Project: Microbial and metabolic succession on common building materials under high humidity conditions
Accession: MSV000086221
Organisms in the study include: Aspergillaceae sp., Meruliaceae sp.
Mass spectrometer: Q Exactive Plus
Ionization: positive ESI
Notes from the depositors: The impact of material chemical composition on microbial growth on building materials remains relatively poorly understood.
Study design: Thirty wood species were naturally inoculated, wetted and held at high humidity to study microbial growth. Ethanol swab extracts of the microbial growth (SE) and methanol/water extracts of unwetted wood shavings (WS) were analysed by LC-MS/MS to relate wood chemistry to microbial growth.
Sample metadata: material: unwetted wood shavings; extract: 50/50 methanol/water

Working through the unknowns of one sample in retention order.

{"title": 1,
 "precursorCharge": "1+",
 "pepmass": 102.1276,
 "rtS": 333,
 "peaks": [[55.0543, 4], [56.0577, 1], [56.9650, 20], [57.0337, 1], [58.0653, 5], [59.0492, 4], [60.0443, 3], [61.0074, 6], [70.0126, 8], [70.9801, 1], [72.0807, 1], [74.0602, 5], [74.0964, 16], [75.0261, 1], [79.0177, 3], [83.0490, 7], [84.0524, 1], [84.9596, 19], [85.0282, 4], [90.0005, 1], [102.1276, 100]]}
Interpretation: Composition C6H16N+; not identified further.

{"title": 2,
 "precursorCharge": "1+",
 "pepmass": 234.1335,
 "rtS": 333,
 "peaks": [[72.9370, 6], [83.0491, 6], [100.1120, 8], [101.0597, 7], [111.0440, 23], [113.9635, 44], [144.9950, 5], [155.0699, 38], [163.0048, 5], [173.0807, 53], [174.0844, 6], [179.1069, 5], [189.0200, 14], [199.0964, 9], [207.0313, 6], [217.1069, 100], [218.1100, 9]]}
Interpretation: [M+NH4]+ of C10H16O5; best candidate, uncertain: Lactone G (AA-DEG), O=C1CCCCC(=O)OCCOCCO1. Confidence 0.53.
Candidates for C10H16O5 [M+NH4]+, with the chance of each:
53% Lactone G (AA-DEG), O=C1CCCCC(=O)OCCOCCO1
47% not listed
Annotated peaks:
83.0491: C5H7O+
101.0597: C5H9O2+
111.0440: C6H7O2+
155.0699: C8H11O3+ (C2H9NO2 lost)
173.0807: C8H13O4+ (C2H7NO lost)
199.0964: C10H15O4+ (H2O + NH3 lost)
217.1069: C10H17O5+ (NH3 lost)

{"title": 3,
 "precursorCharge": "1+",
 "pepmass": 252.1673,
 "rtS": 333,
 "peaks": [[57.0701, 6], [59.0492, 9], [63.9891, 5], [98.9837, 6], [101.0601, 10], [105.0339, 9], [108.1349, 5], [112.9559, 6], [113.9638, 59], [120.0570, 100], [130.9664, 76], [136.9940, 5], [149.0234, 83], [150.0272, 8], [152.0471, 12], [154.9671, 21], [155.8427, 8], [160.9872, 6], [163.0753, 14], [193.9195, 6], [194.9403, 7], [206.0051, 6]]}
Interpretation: By mass alone: 101.0601 C5H9O2+, 59.0492 C3H7O+, 57.0701 C4H9+. No formula scored well. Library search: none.

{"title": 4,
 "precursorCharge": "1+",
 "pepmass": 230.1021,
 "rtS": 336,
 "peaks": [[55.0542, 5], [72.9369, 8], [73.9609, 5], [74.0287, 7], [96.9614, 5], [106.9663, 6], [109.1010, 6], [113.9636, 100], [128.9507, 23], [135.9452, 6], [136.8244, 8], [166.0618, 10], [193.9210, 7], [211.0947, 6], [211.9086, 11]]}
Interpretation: Tentative composition C10H16NO5+. Another ion of the same compound would help confirm this. Some main peaks are unassigned, so the spectrum may be mixed.

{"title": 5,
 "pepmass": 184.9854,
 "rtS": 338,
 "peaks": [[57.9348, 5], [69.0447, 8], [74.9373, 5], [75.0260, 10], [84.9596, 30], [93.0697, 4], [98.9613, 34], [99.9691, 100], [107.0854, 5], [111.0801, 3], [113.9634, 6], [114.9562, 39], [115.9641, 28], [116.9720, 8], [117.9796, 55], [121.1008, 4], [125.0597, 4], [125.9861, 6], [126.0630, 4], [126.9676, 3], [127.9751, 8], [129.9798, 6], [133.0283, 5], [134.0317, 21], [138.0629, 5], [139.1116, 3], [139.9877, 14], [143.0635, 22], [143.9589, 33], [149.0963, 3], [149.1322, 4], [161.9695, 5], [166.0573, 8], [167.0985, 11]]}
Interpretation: Likely inorganic or metal-containing ion. Confidence 0.80.

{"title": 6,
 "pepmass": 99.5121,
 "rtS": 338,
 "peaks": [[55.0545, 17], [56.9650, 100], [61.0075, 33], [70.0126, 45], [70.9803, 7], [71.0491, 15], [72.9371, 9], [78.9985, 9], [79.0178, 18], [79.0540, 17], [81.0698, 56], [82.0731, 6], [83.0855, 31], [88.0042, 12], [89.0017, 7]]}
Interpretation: No formula scored well. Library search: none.

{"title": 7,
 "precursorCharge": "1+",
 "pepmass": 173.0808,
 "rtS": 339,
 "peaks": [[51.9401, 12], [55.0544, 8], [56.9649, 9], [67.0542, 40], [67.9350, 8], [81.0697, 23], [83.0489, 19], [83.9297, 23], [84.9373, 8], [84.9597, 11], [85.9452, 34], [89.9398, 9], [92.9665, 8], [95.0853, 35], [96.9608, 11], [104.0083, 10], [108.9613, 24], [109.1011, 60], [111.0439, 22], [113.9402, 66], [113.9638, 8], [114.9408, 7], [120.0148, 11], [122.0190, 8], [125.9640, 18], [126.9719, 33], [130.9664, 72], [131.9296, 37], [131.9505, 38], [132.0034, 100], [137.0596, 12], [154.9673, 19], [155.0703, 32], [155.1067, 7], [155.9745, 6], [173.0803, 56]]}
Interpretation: Tentative composition C8H13O4+. This spectrum alone may not be enough to confirm it. Some main peaks are unassigned, so the spectrum may be mixed.

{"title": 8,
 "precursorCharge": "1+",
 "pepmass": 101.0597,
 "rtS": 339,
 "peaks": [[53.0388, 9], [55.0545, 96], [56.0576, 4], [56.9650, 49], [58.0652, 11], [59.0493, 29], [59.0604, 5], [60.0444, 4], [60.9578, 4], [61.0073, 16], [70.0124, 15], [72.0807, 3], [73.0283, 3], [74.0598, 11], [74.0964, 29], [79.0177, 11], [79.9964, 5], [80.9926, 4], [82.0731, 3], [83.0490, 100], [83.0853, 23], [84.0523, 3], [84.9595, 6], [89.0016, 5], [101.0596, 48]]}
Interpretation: Ion C5H9O2+, likely [M+H]+ of C5H8O2; structure open. This scan alone may not settle the call. Confidence 0.90.
Candidates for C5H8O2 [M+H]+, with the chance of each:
22% Acetylacetone, CC(=O)CC(C)=O
10% 4-Oxopentanal, CC(=O)CCC=O
6% Glutaraldehyde, O=CCCCC=O
6% 5-valerolactone, O=C1CCCCO1
56% not listed
Annotated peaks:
53.0388: C4H5+ (CH4O2 lost)
55.0545: C4H7+ (CH2O2 lost)
59.0493: C3H7O+ (C2H2O lost)
83.0490: C5H7O+ (H2O lost)
101.0596: precursor

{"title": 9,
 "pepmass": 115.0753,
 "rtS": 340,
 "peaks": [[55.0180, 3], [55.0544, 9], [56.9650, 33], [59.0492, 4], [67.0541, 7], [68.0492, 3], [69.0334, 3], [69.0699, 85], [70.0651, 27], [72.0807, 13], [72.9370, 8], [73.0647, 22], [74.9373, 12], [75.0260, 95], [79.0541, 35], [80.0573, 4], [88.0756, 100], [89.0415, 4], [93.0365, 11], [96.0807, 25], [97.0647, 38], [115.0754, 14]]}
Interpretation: Mass differences fit H2O to 97.0647, 2 H2O to 79.0541, C2H2O to 73.0647, CH2O2 to 69.0699. By mass alone: 70.0651 C4H8N+, 69.0699 C5H9+, 67.0541 C5H7+, 55.0544 C4H7+. Often a marker: 70.0651 (proline immonium); isomers are possible. No formula scored well. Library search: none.

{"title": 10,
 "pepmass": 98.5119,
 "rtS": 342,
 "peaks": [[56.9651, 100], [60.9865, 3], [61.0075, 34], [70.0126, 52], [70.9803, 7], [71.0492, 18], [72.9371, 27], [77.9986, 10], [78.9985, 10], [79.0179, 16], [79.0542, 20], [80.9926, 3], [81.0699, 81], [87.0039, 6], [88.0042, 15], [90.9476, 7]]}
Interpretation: No formula scored well. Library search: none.

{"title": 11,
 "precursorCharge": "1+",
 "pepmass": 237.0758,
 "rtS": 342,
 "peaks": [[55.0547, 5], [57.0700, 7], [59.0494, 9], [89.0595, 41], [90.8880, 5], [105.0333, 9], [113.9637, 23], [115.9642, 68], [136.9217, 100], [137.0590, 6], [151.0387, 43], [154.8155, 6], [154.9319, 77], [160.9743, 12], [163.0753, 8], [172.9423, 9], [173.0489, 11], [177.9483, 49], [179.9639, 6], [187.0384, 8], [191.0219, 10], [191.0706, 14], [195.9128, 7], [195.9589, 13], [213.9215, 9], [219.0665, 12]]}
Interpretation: Tentative composition C12H13O5+. Some main peaks are unassigned, so the spectrum may be mixed.

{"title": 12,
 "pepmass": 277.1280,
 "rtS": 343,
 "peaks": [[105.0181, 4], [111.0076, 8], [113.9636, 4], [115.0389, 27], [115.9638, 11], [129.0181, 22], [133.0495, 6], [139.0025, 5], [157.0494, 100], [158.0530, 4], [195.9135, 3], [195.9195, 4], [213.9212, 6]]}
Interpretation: Likely Triethyl citrate, CCOC(=O)CC(O)(CC(=O)OCC)C(=O)OCC (C12H20O7, [M+H]+). Class: Carboxylic acids and derivatives. Confidence 0.75.
Candidates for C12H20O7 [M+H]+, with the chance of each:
75% Triethyl citrate, CCOC(=O)CC(O)(CC(=O)OCC)C(=O)OCC
25% not listed
Annotated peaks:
105.0181: C3H5O4+
111.0076: C5H3O3+
115.0389: C5H7O3+
129.0181: C5H5O4+
133.0495: C5H9O4+
157.0494: C7H9O4+

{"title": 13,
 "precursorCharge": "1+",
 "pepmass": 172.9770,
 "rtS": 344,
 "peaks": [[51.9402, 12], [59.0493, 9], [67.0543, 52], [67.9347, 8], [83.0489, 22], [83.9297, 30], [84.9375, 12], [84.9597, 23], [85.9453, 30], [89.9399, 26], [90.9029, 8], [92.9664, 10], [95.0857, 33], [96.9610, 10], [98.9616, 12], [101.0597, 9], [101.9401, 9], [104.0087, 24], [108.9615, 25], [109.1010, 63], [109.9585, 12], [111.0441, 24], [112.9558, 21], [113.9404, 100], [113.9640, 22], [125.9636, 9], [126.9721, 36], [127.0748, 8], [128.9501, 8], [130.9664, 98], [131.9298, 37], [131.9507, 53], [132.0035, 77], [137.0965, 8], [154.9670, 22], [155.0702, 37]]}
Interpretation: Probably not a sample metabolite as such: iron adduct ion, FeC4H7NO3+. Confidence 0.96.

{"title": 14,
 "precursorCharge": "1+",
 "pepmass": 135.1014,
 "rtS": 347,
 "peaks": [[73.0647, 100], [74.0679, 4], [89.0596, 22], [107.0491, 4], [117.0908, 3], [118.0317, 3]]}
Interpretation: Likely 2-(2-Ethoxyethoxy)ethanol, CCOCCOCCO (C6H14O3, [M+H]+). Class: Organooxygen compounds. Confidence 0.80.
Candidates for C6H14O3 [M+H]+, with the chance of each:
80% 2-(2-Ethoxyethoxy)ethanol, CCOCCOCCO
20% not listed
Annotated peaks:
73.0647: C4H9O+ (piece *CCOCC)
89.0596: C4H9O2+ (C2H6O lost)

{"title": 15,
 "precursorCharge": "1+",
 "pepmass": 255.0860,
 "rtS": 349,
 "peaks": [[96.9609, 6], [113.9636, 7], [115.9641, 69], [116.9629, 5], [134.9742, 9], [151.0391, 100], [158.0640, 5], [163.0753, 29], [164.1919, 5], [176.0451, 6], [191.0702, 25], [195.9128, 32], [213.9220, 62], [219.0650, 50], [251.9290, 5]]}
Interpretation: Mass differences fit 2 H2O to 219.0650, CH2O2 + H2O to 191.0702. No formula scored well. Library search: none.

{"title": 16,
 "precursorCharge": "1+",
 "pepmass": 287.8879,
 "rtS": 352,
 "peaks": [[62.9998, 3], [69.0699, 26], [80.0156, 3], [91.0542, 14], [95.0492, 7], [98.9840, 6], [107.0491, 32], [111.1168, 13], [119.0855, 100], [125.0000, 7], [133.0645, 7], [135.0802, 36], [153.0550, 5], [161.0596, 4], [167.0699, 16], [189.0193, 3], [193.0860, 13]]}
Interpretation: By mass alone: 69.0699 C5H9+. No formula scored well. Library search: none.
